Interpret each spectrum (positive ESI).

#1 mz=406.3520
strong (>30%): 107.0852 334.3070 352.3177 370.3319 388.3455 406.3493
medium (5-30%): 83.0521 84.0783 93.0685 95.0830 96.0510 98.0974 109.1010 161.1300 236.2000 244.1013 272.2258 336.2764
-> Tentatively 2-amino-12,16-dimethylicosane-3,5,10,14,15-pentol, CCCCC(C)C(O)C(O)CC(C)CC(O)CCCCC(O)CC(O)C(C)N or a related isomer (C22H47NO5, [M+H]+). It comes off at 2.5 min.
Structure candidates for C22H47NO5 [M+H]+, most likely first: 2-amino-12,16-dimethylicosane-3,5,10,14,15-pentol, CCCCC(C)C(O)C(O)CC(C)CC(O)CCCCC(O)CC(O)C(C)N: 0.68; other: 0.32
Peak formulas, by exact mass: 406.3493 C22H48NO5+ precursor; 388.3455 C22H46NO4+ (H2O lost); 370.3319 C22H44NO3+ (2 H2O lost); 352.3177 C22H42NO2+ (3 H2O lost); 336.2764 C17H38NO5+ (C5H10 lost); 334.3070 C22H40NO+ (H8O4 lost); 109.1010 C8H13+; 107.0852 C8H11+; 98.0974 C6H12N+; 93.0685 C7H9+

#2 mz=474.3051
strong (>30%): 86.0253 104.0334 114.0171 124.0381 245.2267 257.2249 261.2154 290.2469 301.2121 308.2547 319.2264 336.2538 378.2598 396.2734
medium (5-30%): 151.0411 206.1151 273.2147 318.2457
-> Best ion formula, uncertain: C24H44NO8+. It comes off at 3.4 min.
Peak formulas, by exact mass: 396.2734 C22H38NO5+ (C2H6O3 lost); 336.2538 C20H34NO3+; 290.2469 C19H32NO+; 257.2249 C19H29+; 245.2267 C18H29+; 124.0381 C6H6NO2+; 114.0171 C4H4NO3+; 104.0334 C3H6NO3+; 86.0253 C3H4NO2+

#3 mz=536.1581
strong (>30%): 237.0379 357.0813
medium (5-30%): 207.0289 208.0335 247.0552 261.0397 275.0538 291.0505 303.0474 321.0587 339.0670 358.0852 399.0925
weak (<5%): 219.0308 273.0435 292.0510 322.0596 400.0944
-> Tentatively O=c1ccc2c(O)c(C3OC(CO)C(O)C(O)C3O)c(O)c(OC3OC(CO)C(O)C(O)C3O)c2o1 or a related isomer (C21H26O15, [M+NH4]+). It comes off at 1.4 min.
Structure candidates for C21H26O15 [M+NH4]+, most likely first: O=c1ccc2c(O)c(C3OC(CO)C(O)C(O)C3O)c(O)c(OC3OC(CO)C(O)C(O)C3O)c2o1: 0.55; other: 0.45
Peak formulas, by exact mass: 399.0925 C17H19O11+; 357.0813 C15H17O10+; 291.0505 C14H11O7+; 275.0538 C14H11O6+; 261.0397 C13H9O6+; 237.0379 C11H9O6+; 207.0289 C10H7O5+

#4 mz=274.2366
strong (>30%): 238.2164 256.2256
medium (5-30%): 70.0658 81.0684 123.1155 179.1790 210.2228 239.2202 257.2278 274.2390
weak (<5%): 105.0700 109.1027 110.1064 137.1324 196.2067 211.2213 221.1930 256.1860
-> Best ion formula, uncertain: C15H32NO3+. It comes off at 2.5 min.
Peak formulas, by exact mass: 274.2390 C15H32NO3+ precursor; 256.2256 C15H30NO2+ (H2O lost); 238.2164 C15H28NO+ (2 H2O lost); 210.2228 C14H28N+ (CH2O2 + H2O lost); 196.2067 C13H26N+ (C2H6O3 lost); 179.1790 C13H23+ (C2H9NO3 lost); 137.1324 C10H17+; 123.1155 C9H15+; 81.0684 C6H9+; 70.0658 C4H8N+

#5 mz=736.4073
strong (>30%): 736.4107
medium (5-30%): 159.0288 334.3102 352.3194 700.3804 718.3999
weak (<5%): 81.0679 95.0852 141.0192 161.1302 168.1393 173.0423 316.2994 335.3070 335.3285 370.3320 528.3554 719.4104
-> C35H62NO15+; most likely C35H61NO15 as [M+H]+. No structure assigned. Class: Carboxylic acids and derivatives. It comes off at 2.7 min.
Peak formulas, by exact mass: 736.4107 C35H62NO15+ precursor; 718.3999 C35H60NO14+ (H2O lost); 528.3554 C28H50NO8+; 370.3320 C22H44NO3+; 352.3194 C22H42NO2+; 335.3285 C23H43O+; 334.3102 C22H40NO+; 316.2994 C22H38N+; 168.1393 C10H18NO+; 159.0288 C6H7O5+; 141.0192 C6H5O4+; 95.0852 C7H11+

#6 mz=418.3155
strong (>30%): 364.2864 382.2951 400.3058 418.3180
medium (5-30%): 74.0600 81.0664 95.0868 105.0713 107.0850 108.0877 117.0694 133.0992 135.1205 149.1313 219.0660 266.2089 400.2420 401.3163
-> Best ion formula, uncertain: C22H44NO6+. It comes off at 2.6 min.
Peak formulas, by exact mass: 418.3180 C22H44NO6+ precursor; 400.3058 C22H42NO5+ (H2O lost); 382.2951 C22H40NO4+ (2 H2O lost); 364.2864 C22H38NO3+ (3 H2O lost); 149.1313 C11H17+; 117.0694 C9H9+; 107.0850 C8H11+; 105.0713 C8H9+; 95.0868 C7H11+; 74.0600 C3H8NO+

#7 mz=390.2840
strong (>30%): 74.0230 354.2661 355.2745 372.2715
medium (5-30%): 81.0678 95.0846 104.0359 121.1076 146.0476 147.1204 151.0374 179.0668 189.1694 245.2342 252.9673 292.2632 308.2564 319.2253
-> Best ion formula, uncertain: C20H40NO6+. It comes off at 2.9 min.
Structure candidates for C20H39NO6 [M+H]+, most likely first: sphingofungin B, CCCCCCC(O)CCCCCCC=CC(O)C(O)C(O)C(N)C(=O)O: 0.43; other: 0.57
Peak formulas, by exact mass: 372.2715 C20H38NO5+ (H2O lost); 354.2661 C20H36NO4+ (2 H2O lost); 319.2253 C20H31O3+ (H9NO3 lost); 308.2564 C19H34NO2+ (CH6O4 lost); 292.2632 C19H34NO+ (CH6O5 lost); 151.0374 C8H7O3+; 104.0359 C3H6NO3+; 95.0846 C7H11+; 74.0230 C2H4NO2+

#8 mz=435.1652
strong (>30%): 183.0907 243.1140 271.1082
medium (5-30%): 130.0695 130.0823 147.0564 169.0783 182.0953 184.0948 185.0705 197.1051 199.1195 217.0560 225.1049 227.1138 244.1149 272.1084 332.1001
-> Likely Tryptoquivaline Q, CC1(C)NC2N(C1=O)c1ccccc1C2(O)CC(C(=O)O)n1cnc2ccccc2c1=O (C23H22N4O5, [M+H]+). It comes off at 2.5 min.
Structure candidates for C23H22N4O5 [M+H]+, most likely first: Tryptoquivaline Q, CC1(C)NC2N(C1=O)c1ccccc1C2(O)CC(C(=O)O)n1cnc2ccccc2c1=O: 0.71; other: 0.29
Peak formulas, by exact mass: 332.1001 C19H14N3O3+; 272.1084 C19H14NO+; 271.1082 C15H15N2O3+; 227.1138 C9H15N4O3+; 225.1049 C14H13N2O+; 217.0560 C6H9N4O5+; 199.1195 C8H15N4O2+; 185.0705 C11H9N2O+; 183.0907 C12H11N2+; 182.0953 C13H12N+; 147.0564 C8H7N2O+ from *n1cnc2ccccc2c1=O

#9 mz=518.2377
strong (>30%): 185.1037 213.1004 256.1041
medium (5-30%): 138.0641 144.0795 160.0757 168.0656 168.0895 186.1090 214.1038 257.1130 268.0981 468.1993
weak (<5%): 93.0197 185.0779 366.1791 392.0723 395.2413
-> Likely Fiscalin F, COC1(C(C)C)NC(=O)C(CC2(O)c3ccccc3N3C(=O)C(C)(C)NC32)n2c1nc1ccccc1c2=O (C28H31N5O5, [M+H]+). It comes off at 3.4 min.
Structure candidates for C28H31N5O5 [M+H]+, most likely first: Fiscalin F, COC1(C(C)C)NC(=O)C(CC2(O)c3ccccc3N3C(=O)C(C)(C)NC32)n2c1nc1ccccc1c2=O: 0.70; other: 0.30
Peak formulas, by exact mass: 468.1993 C27H26N5O3+ (CH6O2 lost); 268.0981 C16H14NO3+; 257.1130 C11H17N2O5+; 256.1041 C9H14N5O4+; 185.1037 C7H13N4O2+; 168.0656 C8H10NO3+; 160.0757 C10H10NO+; 144.0795 C10H10N+

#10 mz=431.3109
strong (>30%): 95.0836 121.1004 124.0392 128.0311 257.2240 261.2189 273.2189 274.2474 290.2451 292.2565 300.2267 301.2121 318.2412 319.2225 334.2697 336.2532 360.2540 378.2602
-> Best ion formula, uncertain: C22H43N2O6+. It comes off at 3.3 min.
Peak formulas, by exact mass: 378.2602 C22H36NO4+ (2 H2O + NH3 lost); 360.2540 C22H34NO3+ (H9NO3 lost); 336.2532 C20H34NO3+ (C2H9NO3 lost); 319.2225 C15H31N2O5+; 318.2412 C20H32NO2+; 301.2121 C15H29N2O4+; 261.2189 C13H29N2O3+; 124.0392 C6H6NO2+; 121.1004 C9H13+

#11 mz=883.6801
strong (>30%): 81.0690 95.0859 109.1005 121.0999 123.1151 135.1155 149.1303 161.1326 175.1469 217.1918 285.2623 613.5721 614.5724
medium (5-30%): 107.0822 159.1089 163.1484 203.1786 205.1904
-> C51H95O11+; most likely C51H94O11 as [M+H]+. No structure assigned. It comes off at 4.0 min.
Peak formulas, by exact mass: 613.5721 C38H77O5+; 203.1786 C15H23+; 175.1469 C13H19+; 163.1484 C12H19+; 161.1326 C12H17+; 135.1155 C10H15+; 123.1151 C9H15+; 121.0999 C9H13+; 109.1005 C8H13+; 95.0859 C7H11+; 81.0690 C6H9+

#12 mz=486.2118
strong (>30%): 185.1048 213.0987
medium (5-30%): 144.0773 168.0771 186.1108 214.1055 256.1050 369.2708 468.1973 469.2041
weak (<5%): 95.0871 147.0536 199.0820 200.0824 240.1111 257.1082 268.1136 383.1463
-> Best ion formula, uncertain: C27H28N5O4+. This ion alone may not settle the call. It comes off at 3.0 min.
Peak formulas, by exact mass: 256.1050 C9H14N5O4+; 213.0987 C8H13N4O3+; 199.0820 C7H11N4O3+; 168.0771 C7H10N3O2+; 144.0773 C5H10N3O2+

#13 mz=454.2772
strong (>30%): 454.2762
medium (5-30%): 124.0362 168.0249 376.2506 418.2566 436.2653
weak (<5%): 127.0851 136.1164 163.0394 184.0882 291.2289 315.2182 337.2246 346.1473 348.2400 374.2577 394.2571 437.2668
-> Likely 4-acetyloxy-2-amino-3,5,14-trihydroxyicos-6-enoic acid, CCCCCCC(O)CCCCCCC=CC(O)C(OC(C)=O)C(O)C(N)C(=O)O or a close isomer (C22H41NO7, [M+Na]+). It comes off at 3.1 min.
Structure candidates for C22H41NO7 [M+Na]+, most likely first: 4-acetyloxy-2-amino-3,5,14-trihydroxyicos-6-enoic acid, CCCCCCC(O)CCCCCCC=CC(O)C(OC(C)=O)C(O)C(N)C(=O)O: 0.81; Sphingofungin D, CCCCCCC(O)CCCCCCC=CC(O)C(O)C(O)C(NC(C)=O)C(=O)O: 0.09; other: 0.10
Peak formulas, by exact mass: 454.2762 C22H41NNaO7+ precursor; 436.2653 C22H39NNaO6+ (H2O lost); 394.2571 C20H37NNaO5+ (C2H4O2 lost); 376.2506 C22H34NO4+ (H7NaO3 lost); 374.2577 C19H36NO6+ (C3H5NaO lost); 348.2400 C17H34NO6+; 315.2182 C17H31O5+; 168.0249 C5H7NNaO4+; 163.0394 C9H7O3+; 124.0362 C4H7NNaO2+

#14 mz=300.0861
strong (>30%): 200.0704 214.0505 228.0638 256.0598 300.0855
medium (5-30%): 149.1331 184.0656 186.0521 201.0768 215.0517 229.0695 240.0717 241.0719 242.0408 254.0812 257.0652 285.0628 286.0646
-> Best ion formula, uncertain: C16H14NO5+. It comes off at 2.8 min.
Structure candidates for C16H13NO5 [M+H]+, most likely first: 8-O-methylbostrycoidin, COc1cc(OC)c2c(c1O)C(=O)c1cc(C)ncc1C2=O: 0.13; other: 0.87
Peak formulas, by exact mass: 300.0855 C16H14NO5+ precursor; 256.0598 C14H10NO4+ (C2H4O lost); 254.0812 C15H12NO3+ (CH2O2 lost); 228.0638 C13H10NO3+ (C3H4O2 lost); 214.0505 C12H8NO3+ (C4H6O2 lost); 200.0704 C12H10NO2+

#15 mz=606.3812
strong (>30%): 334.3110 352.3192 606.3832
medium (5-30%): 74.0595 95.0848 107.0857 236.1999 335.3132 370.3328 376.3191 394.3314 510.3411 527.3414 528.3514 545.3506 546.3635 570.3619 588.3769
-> C30H56NO11+; most likely C30H55NO11 as [M+H]+. No structure assigned. It comes off at 2.8 min.
Peak formulas, by exact mass: 606.3832 C30H56NO11+ precursor; 588.3769 C30H54NO10+ (H2O lost); 570.3619 C30H52NO9+ (2 H2O lost); 546.3635 C28H52NO9+ (C2H4O2 lost); 528.3514 C28H50NO8+ (C2H6O3 lost); 527.3414 C25H51O11+ (C5H5N lost); 510.3411 C28H48NO7+ (C2H8O4 lost); 394.3314 C24H44NO3+; 376.3191 C24H42NO2+; 370.3328 C22H44NO3+; 352.3192 C22H42NO2+; 334.3110 C22H40NO+; 236.1999 C15H26NO+; 107.0857 C8H11+; 95.0848 C7H11+; 74.0595 C3H8NO+

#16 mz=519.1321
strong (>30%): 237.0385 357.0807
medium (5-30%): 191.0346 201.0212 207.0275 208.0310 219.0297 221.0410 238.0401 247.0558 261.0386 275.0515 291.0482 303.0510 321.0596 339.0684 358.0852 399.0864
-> Tentatively O=c1ccc2c(O)c(C3OC(CO)C(O)C(O)C3O)c(O)c(OC3OC(CO)C(O)C(O)C3O)c2o1 or a related isomer (C21H26O15, [M+H]+). It comes off at 1.5 min.
Structure candidates for C21H26O15 [M+H]+, most likely first: O=c1ccc2c(O)c(C3OC(CO)C(O)C(O)C3O)c(O)c(OC3OC(CO)C(O)C(O)C3O)c2o1: 0.33; other: 0.67
Peak formulas, by exact mass: 357.0807 C15H17O10+; 339.0684 C15H15O9+; 321.0596 C15H13O8+; 291.0482 C14H11O7+; 261.0386 C13H9O6+; 237.0385 C11H9O6+; 219.0297 C11H7O5+; 207.0275 C10H7O5+; 191.0346 C10H7O4+

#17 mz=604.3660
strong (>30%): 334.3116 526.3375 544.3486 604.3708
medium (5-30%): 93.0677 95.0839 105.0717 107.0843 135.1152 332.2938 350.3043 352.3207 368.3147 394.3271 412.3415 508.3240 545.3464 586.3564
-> C30H54NO11+; most likely C30H53NO11 as [M+H]+. No structure assigned. It comes off at 2.8 min.
Structure candidates for C30H53NO11 [M+H]+, most likely first: CCCCC(C)C(=O)C(CC(C)CC(O)CCCCC(O)CC(O)C(C)NC(C)=O)OC(=O)CC(CC(=O)O)C(=O)O: 0.39; other: 0.61
Peak formulas, by exact mass: 604.3708 C30H54NO11+ precursor; 586.3564 C30H52NO10+ (H2O lost); 544.3486 C28H50NO9+ (C2H4O2 lost); 526.3375 C28H48NO8+ (C2H6O3 lost); 508.3240 C28H46NO7+ (C2H8O4 lost); 412.3415 C24H46NO4+; 394.3271 C24H44NO3+; 368.3147 C22H42NO3+; 352.3207 C22H42NO2+; 350.3043 C22H40NO2+; 334.3116 C22H40NO+; 332.2938 C22H38NO+; 135.1152 C10H15+; 107.0843 C8H11+; 105.0717 C8H9+; 95.0839 C7H11+

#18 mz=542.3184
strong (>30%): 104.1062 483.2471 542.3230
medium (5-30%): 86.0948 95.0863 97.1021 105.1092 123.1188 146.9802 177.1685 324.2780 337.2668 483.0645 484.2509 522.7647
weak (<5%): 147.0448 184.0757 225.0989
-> C26H50NNaO7P+; most likely C26H50NO7P as [M+Na]+. No structure assigned. It comes off at 3.7 min.
Peak formulas, by exact mass: 542.3230 C26H50NNaO7P+ precursor; 483.2471 C23H41NaO7P+ (C3H9N lost); 184.0757 C12H10NO+; 147.0448 C9H7O2+; 104.1062 C5H14NO+; 97.1021 C7H13+; 95.0863 C7H11+; 86.0948 C5H12N+

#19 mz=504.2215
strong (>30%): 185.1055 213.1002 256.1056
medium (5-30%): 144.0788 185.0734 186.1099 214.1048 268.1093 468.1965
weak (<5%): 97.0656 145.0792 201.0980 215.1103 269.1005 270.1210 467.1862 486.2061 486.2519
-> C27H30N5O5+; most likely C27H29N5O5 as [M+H]+. No structure assigned. It comes off at 3.0 min.
Structure candidates for C27H29N5O5 [M+H]+, most likely first: Scequinadoline I, CC(C)C1(O)NC(=O)C(CC2(O)c3ccccc3N3C(=O)C(C)(C)NC32)n2c1nc1ccccc1c2=O: 0.11; other: 0.89

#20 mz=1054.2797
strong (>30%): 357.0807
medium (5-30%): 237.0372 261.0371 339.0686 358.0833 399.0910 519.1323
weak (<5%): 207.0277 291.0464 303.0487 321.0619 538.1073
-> Tentatively O=c1ccc2c(O)c(C3OC(CO)C(O)C(O)C3O)c(O)c(OC3OC(CO)C(O)C(O)C3O)c2o1 or a related isomer (C21H26O15, [2M+NH4]+). This ion alone may not settle the call. It comes off at 1.5 min.
Peak formulas, by exact mass: 357.0807 C15H17O10+; 321.0619 C15H13O8+; 261.0371 C13H9O6+; 237.0372 C11H9O6+

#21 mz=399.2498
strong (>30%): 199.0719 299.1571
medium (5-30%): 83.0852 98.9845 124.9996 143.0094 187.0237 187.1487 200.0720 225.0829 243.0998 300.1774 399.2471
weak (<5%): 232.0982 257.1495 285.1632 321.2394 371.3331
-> Likely Tri(butoxyethyl)phosphate, CCCCOCCOP(=O)(OCCOCCCC)OCCOCCCC (C18H39O7P, [M+H]+). It comes off at 4.0 min.
Structure candidates for C18H39O7P [M+H]+, most likely first: Tri(butoxyethyl)phosphate, CCCCOCCOP(=O)(OCCOCCCC)OCCOCCCC: 0.76; other: 0.24
Peak formulas, by exact mass: 399.2471 C18H40O7P+ precursor; 243.0998 C8H20O6P+; 199.0719 C6H16O5P+; 187.1487 C14H19+; 143.0094 C2H8O5P+; 124.9996 C2H6O4P+; 98.9845 H4O4P+; 83.0852 C6H11+

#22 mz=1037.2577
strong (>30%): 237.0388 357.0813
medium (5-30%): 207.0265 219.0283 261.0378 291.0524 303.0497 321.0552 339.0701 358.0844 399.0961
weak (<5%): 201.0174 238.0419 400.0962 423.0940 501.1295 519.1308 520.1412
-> Best ion formula, uncertain: C42H53O30+. This ion alone may not settle the call. It comes off at 1.6 min.
Peak formulas, by exact mass: 357.0813 C15H17O10+; 339.0701 C15H15O9+; 303.0497 C15H11O7+; 261.0378 C13H9O6+; 237.0388 C11H9O6+; 219.0283 C11H7O5+; 207.0265 C10H7O5+

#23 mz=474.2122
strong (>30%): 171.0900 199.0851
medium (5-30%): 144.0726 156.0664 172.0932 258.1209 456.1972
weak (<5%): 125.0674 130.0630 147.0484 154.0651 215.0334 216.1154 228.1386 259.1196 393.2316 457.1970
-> Likely Fiscalin A, CC1NC2N(C1=O)c1ccccc1C2(O)CC1C(O)=NC(C(C)C)c2nc3ccccc3c(=O)n21 (C26H27N5O4, [M+H]+). It comes off at 3.0 min.
Structure candidates for C26H27N5O4 [M+H]+, most likely first: Fiscalin A, CC1NC2N(C1=O)c1ccccc1C2(O)CC1C(O)=NC(C(C)C)c2nc3ccccc3c(=O)n21: 0.73; other: 0.27
Peak formulas, by exact mass: 171.0900 C11H11N2+; 156.0664 C7H10NO3+

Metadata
MS platform: Maxis II HD Bruker q-TOF
Sample metadata: material: (7R,8S)-7,8-dihydroxy-3,7-dimethyl-6-oxo-8H-isochromene-5-carbaldehyde; run type: standard
Project: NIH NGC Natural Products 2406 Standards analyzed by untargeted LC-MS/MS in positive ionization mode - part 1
